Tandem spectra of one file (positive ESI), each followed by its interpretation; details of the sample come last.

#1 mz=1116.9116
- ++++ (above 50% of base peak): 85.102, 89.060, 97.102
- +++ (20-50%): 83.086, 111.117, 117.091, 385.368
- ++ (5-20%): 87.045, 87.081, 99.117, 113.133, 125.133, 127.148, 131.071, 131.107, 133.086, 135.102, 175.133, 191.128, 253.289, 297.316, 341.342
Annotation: Small ions: 135.102 C6H15O3+, 133.086 C6H13O3+, 131.107 C7H15O2+, 131.071 C6H11O3+, 127.148 C9H19+, 125.133 C9H17+, 117.091 C6H13O2+, 113.133 C8H17+, 111.117 C8H15+, 99.117 C7H15+, 97.102 C7H13+, 89.060 C4H9O2+, 87.081 C5H11O+, 87.045 C4H7O2+, 85.102 C6H13+, 83.086 C6H11+. Commonly read as 133.086 (polyethylene glycol unit), 89.060 (polyethylene glycol unit), though other structures fit. No formula scored well. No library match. Eluted at 12.4 min.

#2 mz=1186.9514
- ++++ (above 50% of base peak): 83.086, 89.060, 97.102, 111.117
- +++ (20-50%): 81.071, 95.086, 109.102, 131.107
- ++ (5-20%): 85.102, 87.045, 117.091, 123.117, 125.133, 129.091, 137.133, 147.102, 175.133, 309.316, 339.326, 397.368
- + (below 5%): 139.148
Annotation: Small ions: 147.102 C7H15O3+, 137.133 C10H17+, 131.107 C7H15O2+, 129.091 C7H13O2+, 125.133 C9H17+, 123.117 C9H15+, 117.091 C6H13O2+, 111.117 C8H15+, 109.102 C8H13+, 97.102 C7H13+, 95.086 C7H11+, 89.060 C4H9O2+, 87.045 C4H7O2+, 85.102 C6H13+, 83.086 C6H11+. Commonly read as 89.060 (polyethylene glycol unit), though other structures fit. No formula scored well. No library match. Eluted at 12.4 min.

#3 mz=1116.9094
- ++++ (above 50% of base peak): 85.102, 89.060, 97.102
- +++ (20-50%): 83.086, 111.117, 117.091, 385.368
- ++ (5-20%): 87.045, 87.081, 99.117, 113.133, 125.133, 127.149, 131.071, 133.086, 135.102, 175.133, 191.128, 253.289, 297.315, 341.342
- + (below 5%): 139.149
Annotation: Small ions: 135.102 C6H15O3+, 133.086 C6H13O3+, 131.071 C6H11O3+, 127.149 C9H19+, 125.133 C9H17+, 117.091 C6H13O2+, 113.133 C8H17+, 111.117 C8H15+, 99.117 C7H15+, 97.102 C7H13+, 89.060 C4H9O2+, 87.081 C5H11O+, 87.045 C4H7O2+, 85.102 C6H13+, 83.086 C6H11+. Commonly read as 133.086 (polyethylene glycol unit), 89.060 (polyethylene glycol unit), though other structures fit. No formula scored well. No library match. Eluted at 12.5 min.

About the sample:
Organism or sample type: Mus musculus
Mass spectrometer: Q Exactive
Study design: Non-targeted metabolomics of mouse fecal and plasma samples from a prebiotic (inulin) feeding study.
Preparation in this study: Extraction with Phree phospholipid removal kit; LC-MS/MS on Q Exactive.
Sample metadata: extract: Phree phospholipid removal kit; material: plasma; treatment: inulin prebiotic
Title: Plasma and Fecal Samples
Keywords: metabolomics, plasma
MassIVE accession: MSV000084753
